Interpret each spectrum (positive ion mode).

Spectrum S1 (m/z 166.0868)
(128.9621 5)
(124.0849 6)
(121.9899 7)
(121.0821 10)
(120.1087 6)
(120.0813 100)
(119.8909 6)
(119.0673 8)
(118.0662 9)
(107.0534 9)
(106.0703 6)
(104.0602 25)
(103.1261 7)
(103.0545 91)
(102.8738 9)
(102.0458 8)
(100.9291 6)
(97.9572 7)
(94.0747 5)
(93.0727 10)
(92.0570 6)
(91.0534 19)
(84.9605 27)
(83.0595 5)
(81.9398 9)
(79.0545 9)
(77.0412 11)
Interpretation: [M+H]+ of C9H11NO2; best candidate, uncertain: Phenylalanine, NC(Cc1ccccc1)C(=O)O. This scan alone may not settle the call. (p = 0.62). RT = 67 s.
Chance of each structure for C9H11NO2 [M+H]+: Phenylalanine, NC(Cc1ccccc1)C(=O)O: 0.62; not listed: 0.38
Fragment ions: 120.0813 = C8H10N+ (CH2O2 lost); 118.0662 = C8H8N+ (CH4O2 lost); 103.0545 = C8H7+ (CH5NO2 lost); 91.0534 = C7H7+ (C2H5NO2 lost); 79.0545 = C6H7+ (C3H5NO2 lost)

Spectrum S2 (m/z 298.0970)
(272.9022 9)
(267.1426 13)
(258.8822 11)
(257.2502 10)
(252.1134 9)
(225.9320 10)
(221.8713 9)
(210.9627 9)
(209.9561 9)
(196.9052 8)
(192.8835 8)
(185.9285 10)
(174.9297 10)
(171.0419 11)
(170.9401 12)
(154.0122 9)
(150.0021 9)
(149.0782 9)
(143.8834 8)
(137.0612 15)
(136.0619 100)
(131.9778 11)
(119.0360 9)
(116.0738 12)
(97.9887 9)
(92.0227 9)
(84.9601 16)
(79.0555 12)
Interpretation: Tentative composition C11H16N5O3S+. (p = 0.52). RT = 163 s.
Fragment ions: 150.0021 = C7H4NOS+; 137.0612 = C8H9O2+; 136.0619 = C5H6N5+; 119.0360 = C5H3N4+; 97.9887 = C3NO3+; 79.0555 = C6H7+

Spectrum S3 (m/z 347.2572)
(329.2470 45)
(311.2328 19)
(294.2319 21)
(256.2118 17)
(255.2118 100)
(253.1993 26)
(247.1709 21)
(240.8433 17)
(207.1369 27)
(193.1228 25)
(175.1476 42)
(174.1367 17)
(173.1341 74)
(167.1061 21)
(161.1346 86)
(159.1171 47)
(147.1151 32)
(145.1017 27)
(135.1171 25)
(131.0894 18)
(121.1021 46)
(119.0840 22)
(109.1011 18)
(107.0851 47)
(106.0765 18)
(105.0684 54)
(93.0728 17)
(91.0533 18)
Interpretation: The ion is C22H35O3+. RT = 309 s

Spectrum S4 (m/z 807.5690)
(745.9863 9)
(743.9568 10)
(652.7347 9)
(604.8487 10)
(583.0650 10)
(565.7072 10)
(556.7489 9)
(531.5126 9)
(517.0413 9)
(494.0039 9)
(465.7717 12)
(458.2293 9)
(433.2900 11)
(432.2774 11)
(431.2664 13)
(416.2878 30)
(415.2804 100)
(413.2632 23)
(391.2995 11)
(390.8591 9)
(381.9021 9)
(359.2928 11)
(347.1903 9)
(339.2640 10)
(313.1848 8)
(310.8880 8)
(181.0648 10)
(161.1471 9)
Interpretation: The ion is C48H80NaO8+. This scan alone may not settle the call. (p = 0.95). RT = 342 s.
Fragment ions: 431.2664 = C22H39O8+; 415.2804 = C24H40NaO4+; 413.2632 = C24H38NaO4+; 339.2640 = C22H36NaO+; 313.1848 = C13H29O8+; 181.0648 = C13H9O+

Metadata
The study covers: Homo sapiens, Rattus norvegicus
Acquired on: maXis
Preparation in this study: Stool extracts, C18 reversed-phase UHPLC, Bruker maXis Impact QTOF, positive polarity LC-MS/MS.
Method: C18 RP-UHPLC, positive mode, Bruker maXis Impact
Material: stool
Title: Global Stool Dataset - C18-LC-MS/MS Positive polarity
